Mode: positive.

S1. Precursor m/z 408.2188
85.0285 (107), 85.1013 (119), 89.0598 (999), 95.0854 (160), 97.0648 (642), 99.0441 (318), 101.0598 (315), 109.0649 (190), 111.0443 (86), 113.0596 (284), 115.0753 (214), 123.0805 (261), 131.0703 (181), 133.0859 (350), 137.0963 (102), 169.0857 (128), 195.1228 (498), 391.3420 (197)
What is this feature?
Fragments with one fitting formula: 137.0963 C9H13O+, 111.0443 C6H7O2+, 109.0649 C7H9O+, 95.0854 C7H11+, 89.0598 C4H9O2+, 85.1013 C6H13+, 85.0285 C4H5O2+. Formula: undetermined. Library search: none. tR 5.7 min.

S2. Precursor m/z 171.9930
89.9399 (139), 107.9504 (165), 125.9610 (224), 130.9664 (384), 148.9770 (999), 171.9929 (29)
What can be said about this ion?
Reads as inorganic or metal-containing ion. (p = 0.80). tR 3.7 min.

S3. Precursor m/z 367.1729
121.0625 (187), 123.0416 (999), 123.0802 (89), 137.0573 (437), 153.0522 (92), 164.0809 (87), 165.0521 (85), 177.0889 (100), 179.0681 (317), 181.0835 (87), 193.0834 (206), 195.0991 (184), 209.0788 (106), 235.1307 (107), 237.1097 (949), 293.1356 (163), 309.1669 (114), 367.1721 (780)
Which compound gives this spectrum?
Ion C17H28NaO7+, likely [M+Na]+ of C17H28O7; structure open. (p = 0.82). tR 4.4 min.
Assigned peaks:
121.0625: C6H10NaO+
123.0416: C5H8NaO2+
137.0573: C6H10NaO2+
153.0522: C6H10NaO3+
165.0521: C7H10NaO3+
177.0889: C9H14NaO2+
179.0681: C8H12NaO3+
181.0835: C8H14NaO3+
193.0834: C9H14NaO3+
195.0991: C9H16NaO3+
209.0788: C9H14NaO4+
235.1307: C12H20NaO3+
237.1097: C11H18NaO4+
293.1356: C14H22NaO5+ (loss of C3H6O2)
309.1669: C15H26NaO5+ (loss of C2H2O2)
367.1721: precursor

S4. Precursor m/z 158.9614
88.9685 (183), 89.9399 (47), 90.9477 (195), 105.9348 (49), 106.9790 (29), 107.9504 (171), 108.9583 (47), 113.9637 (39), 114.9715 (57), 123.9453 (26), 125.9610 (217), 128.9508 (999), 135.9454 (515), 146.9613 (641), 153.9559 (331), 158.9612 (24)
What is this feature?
Reads as inorganic or metal-containing ion. (p = 0.80). tR 1.6 min.

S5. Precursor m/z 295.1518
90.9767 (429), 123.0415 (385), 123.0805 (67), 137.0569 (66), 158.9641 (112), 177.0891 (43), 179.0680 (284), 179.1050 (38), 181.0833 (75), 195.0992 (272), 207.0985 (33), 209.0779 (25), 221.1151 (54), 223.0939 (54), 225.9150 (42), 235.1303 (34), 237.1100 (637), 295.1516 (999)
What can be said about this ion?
Ion formula probably C14H24NaO5+. (p = 0.58). tR 3.9 min.
Assigned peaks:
123.0415: C5H8NaO2+
137.0569: C6H10NaO2+
177.0891: C9H14NaO2+
179.0680: C8H12NaO3+
179.1050: C9H16NaO2+
181.0833: C8H14NaO3+
195.0992: C9H16NaO3+
207.0985: C10H16NaO3+ (loss of C4H8O2)
221.1151: C11H18NaO3+ (loss of C3H6O2)
223.0939: C10H16NaO4+ (loss of C4H8O)
235.1303: C12H20NaO3+ (loss of C2H4O2)
237.1100: C11H18NaO4+ (loss of C3H6O)
295.1516: precursor

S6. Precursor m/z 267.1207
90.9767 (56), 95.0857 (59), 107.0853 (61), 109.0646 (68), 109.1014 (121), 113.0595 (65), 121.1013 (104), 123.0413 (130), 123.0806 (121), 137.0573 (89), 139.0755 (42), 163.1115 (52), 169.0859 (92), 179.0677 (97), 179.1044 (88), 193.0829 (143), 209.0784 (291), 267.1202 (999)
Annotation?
Ion C12H20NaO5+, likely [M+Na]+ of C12H20O5; structure open. (p = 0.82). tR 4.9 min.
Assigned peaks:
95.0857: C7H11+
107.0853: C8H11+
109.0646: C7H9O+
109.1014: C8H13+
113.0595: C6H9O2+
121.1013: C9H13+
123.0413: C5H8NaO2+
137.0573: C6H10NaO2+
139.0755: C8H11O2+
163.1115: C11H15O+
169.0859: C9H13O3+ (loss of C3H7NaO2)
179.0677: C8H12NaO3+ (loss of C4H8O2)
179.1044: C9H16NaO2+ (loss of C3H4O3)
193.0829: C9H14NaO3+ (loss of C3H6O2)
209.0784: C9H14NaO4+ (loss of C3H6O)
267.1202: precursor

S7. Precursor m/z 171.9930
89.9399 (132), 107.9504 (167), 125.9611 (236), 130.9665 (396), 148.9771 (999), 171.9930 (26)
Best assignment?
Reads as inorganic or metal-containing ion. (p = 0.80). tR 2.2 min.

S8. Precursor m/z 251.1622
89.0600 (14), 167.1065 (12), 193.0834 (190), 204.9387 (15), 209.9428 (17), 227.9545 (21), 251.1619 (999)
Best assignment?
Ion C13H24NaO3+, likely [M+Na]+ of C13H24O3; structure open. (p = 0.73). tR 2.9 min.
Assigned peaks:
167.1065: C10H15O2+ (loss of C3H9NaO)
193.0834: C9H14NaO3+ (loss of C4H10)
251.1619: precursor
Structure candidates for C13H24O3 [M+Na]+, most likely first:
menthyl lactate, CC1CCC(C(C)C)C(OC(=O)C(C)O)C1 0.16
CC1CCC(C(C)C)C2(C1)OCC(CO)O2 0.06
12-keto tridecanoic acid, CC(=O)CCCCCCCCCCC(=O)O 0.05
none of these 0.73

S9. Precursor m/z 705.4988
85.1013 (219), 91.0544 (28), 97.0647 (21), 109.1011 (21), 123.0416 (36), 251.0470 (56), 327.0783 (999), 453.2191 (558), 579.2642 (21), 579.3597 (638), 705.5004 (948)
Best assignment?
Ion formula probably C45H70O4P+. (p = 0.67). tR 5.8 min.
Assigned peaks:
85.1013: C6H13+
251.0470: C12H12O4P+
327.0783: C18H16O4P+
453.2191: C27H34O4P+
579.3597: C36H52O4P+
705.5004: precursor
Structure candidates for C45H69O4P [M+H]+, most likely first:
tris(2-nonylphenyl) phosphate, CCCCCCCCCc1ccccc1OP(=O)(Oc1ccccc1CCCCCCCCC)Oc1ccccc1CCCCCCCCC 0.09
tris[2-(7-methyloctyl)phenyl] phosphate, CC(C)CCCCCCc1ccccc1OP(=O)(Oc1ccccc1CCCCCCC(C)C)Oc1ccccc1CCCCCCC(C)C 0.07
tris(4-nonylphenyl) phosphate, CCCCCCCCCc1ccc(OP(=O)(Oc2ccc(CCCCCCCCC)cc2)Oc2ccc(CCCCCCCCC)cc2)cc1 0.07
CCCCCCC(C)(C)c1ccc(OP(=O)(Oc2ccc(C(C)(C)CCCCCC)cc2)Oc2ccc(C(C)(C)CCCCCC)cc2)cc1 (in silico) 0.04
none of these 0.73

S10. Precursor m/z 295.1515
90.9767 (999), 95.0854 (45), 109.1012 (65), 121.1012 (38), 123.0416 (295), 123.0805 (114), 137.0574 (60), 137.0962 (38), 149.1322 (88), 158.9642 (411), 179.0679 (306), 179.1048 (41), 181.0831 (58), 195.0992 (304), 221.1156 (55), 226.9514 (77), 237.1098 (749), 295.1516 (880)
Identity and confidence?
Ion formula probably C14H24NaO5+. (p = 0.58). tR 5.1 min.
Assigned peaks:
95.0854: C7H11+
109.1012: C8H13+
123.0416: C5H8NaO2+
137.0574: C6H10NaO2+
149.1322: C11H17+
179.0679: C8H12NaO3+
179.1048: C9H16NaO2+
181.0831: C8H14NaO3+
195.0992: C9H16NaO3+
221.1156: C11H18NaO3+ (loss of C3H6O2)
237.1098: C11H18NaO4+ (loss of C3H6O)
295.1516: precursor

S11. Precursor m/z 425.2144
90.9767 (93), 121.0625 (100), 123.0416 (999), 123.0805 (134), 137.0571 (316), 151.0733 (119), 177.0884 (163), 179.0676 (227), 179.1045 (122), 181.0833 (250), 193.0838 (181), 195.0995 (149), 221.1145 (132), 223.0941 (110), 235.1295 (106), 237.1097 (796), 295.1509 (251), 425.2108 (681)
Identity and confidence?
Formula candidates: C20H34NaO8+ (score 0.24, explains 97%). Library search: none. tR 5.1 min.

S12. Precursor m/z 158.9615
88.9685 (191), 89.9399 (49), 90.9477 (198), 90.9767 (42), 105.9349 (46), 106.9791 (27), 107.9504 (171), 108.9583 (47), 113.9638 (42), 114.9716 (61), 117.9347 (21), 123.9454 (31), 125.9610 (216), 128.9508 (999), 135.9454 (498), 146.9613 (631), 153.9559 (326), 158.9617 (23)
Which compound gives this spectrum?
Reads as inorganic or metal-containing ion. (p = 0.80). tR 2.9 min.

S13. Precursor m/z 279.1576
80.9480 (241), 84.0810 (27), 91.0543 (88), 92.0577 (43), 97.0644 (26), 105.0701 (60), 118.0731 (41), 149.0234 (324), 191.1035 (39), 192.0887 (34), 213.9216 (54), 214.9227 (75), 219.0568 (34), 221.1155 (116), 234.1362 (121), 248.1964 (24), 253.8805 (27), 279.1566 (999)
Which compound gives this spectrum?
Precursor loses CH3NO to 234.1362. Fragments with one fitting formula: 105.0701 C8H9+, 91.0543 C7H7+, 84.0810 C5H10N+. Formula: undetermined. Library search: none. tR 4.3 min.

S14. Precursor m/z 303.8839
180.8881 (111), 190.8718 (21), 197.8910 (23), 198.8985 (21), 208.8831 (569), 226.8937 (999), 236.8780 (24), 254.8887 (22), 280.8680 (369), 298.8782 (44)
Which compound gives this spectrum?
Reads as inorganic or metal-containing ion. (p = 0.80). tR 1.9 min.

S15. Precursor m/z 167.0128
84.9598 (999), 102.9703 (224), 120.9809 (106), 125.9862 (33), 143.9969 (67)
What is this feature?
Reads as inorganic or metal-containing ion. (p = 0.80). tR 2.9 min.

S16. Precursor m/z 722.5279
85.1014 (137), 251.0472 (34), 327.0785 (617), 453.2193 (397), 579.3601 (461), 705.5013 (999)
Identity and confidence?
Ion formula probably C45H73NO4P+. (p = 0.51). tR 5.9 min.
Assigned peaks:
85.1014: C6H13+
327.0785: C18H16O4P+
453.2193: C27H34O4P+
579.3601: C36H52O4P+
705.5013: C45H70O4P+ (loss of NH3)
Structure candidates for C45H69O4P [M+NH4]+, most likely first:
tris(4-nonylphenyl) phosphate, CCCCCCCCCc1ccc(OP(=O)(Oc2ccc(CCCCCCCCC)cc2)Oc2ccc(CCCCCCCCC)cc2)cc1 0.20
tris(2-nonylphenyl) phosphate, CCCCCCCCCc1ccccc1OP(=O)(Oc1ccccc1CCCCCCCCC)Oc1ccccc1CCCCCCCCC 0.05
(3-nonylphenyl) bis(4-nonylphenyl) phosphate, CCCCCCCCCc1ccc(OP(=O)(Oc2ccc(CCCCCCCCC)cc2)Oc2cccc(CCCCCCCCC)c2)cc1 0.03
CC(C)CCCCCCc1ccc(OP(=O)(Oc2ccc(CCCCCCC(C)C)cc2)Oc2ccc(CCCCCCC(C)C)cc2)cc1 (in silico) 0.03
none of these 0.69

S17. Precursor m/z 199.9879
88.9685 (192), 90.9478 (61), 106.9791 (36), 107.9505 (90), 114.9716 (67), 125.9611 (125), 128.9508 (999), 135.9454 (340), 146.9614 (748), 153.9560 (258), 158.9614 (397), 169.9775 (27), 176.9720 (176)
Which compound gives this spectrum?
Reads as inorganic or metal-containing ion. (p = 0.80). tR 2.3 min.

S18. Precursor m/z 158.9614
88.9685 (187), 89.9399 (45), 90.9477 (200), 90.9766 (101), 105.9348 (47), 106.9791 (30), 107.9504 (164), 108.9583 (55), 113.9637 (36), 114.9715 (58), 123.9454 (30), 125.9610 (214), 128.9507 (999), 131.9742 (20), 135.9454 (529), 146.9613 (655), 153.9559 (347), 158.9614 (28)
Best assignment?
Reads as inorganic or metal-containing ion. (p = 0.80). tR 3.7 min.

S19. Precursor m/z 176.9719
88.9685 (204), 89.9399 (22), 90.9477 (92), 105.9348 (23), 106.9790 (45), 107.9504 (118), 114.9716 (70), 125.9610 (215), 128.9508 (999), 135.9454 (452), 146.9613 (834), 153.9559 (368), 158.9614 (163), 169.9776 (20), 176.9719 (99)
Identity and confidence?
Reads as inorganic or metal-containing ion. (p = 0.80). tR 1.4 min.

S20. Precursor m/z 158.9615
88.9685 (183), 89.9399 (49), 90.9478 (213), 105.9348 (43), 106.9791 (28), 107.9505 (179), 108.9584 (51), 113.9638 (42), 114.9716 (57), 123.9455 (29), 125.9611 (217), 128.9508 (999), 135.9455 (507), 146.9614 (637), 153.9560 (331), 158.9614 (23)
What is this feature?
Reads as inorganic or metal-containing ion. (p = 0.80). tR 2.1 min.

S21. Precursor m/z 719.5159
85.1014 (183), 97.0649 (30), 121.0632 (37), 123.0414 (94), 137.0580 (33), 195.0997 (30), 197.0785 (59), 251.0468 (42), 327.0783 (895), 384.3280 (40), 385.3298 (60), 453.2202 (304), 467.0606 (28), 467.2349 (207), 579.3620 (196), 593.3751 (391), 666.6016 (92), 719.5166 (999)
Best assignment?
Ion C46H72O4P+, likely [M+H]+ of C46H71O4P; structure open. (p = 0.71). tR 6.0 min.
Assigned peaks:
85.1014: C6H13+
251.0468: C12H12O4P+
327.0783: C18H16O4P+
453.2202: C27H34O4P+
467.2349: C28H36O4P+
579.3620: C36H52O4P+
593.3751: C37H54O4P+
719.5166: precursor

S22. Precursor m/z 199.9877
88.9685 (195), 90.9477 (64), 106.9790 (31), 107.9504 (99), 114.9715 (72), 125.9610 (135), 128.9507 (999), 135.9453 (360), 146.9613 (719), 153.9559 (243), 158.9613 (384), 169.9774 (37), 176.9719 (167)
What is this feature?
Reads as inorganic or metal-containing ion. (p = 0.80). tR 3.7 min.

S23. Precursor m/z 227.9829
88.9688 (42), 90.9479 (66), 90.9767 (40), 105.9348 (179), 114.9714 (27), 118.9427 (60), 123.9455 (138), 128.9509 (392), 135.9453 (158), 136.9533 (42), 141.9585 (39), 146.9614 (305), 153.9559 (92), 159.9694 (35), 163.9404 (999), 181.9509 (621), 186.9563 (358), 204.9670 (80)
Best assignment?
Reads as inorganic or metal-containing ion. (p = 0.80). tR 2.1 min.

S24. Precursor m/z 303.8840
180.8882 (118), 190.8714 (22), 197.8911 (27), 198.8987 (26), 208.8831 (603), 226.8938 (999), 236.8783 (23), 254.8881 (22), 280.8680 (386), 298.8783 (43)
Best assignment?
Reads as inorganic or metal-containing ion. (p = 0.80). tR 2.4 min.

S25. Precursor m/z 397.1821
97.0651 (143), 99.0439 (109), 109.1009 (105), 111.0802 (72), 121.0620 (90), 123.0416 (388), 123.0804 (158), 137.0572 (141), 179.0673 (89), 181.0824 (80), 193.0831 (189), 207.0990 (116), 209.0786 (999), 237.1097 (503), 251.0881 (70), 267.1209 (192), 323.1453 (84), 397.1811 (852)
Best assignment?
Ion C18H30NaO8+, likely [M+Na]+ of C18H30O8; structure open. (p = 0.90). tR 6.1 min.
Assigned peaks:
97.0651: C6H9O+
99.0439: C5H7O2+
109.1009: C8H13+
111.0802: C7H11O+
121.0620: C6H10NaO+
123.0416: C5H8NaO2+
137.0572: C6H10NaO2+
179.0673: C8H12NaO3+
193.0831: C9H14NaO3+
207.0990: C10H16NaO3+
209.0786: C9H14NaO4+
237.1097: C11H18NaO4+
251.0881: C11H16NaO5+
267.1209: C12H20NaO5+
323.1453: C15H24NaO6+ (loss of C3H6O2)
397.1811: precursor

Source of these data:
Organism or sample type: Marinobacter
Acquired on: Q Exactive
Preparation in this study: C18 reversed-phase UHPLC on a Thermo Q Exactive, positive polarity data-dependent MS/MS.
Sample metadata: run type: standard; material: standard mix
Dataset: Bacterial inhibitory zone exp 20190118
MassIVE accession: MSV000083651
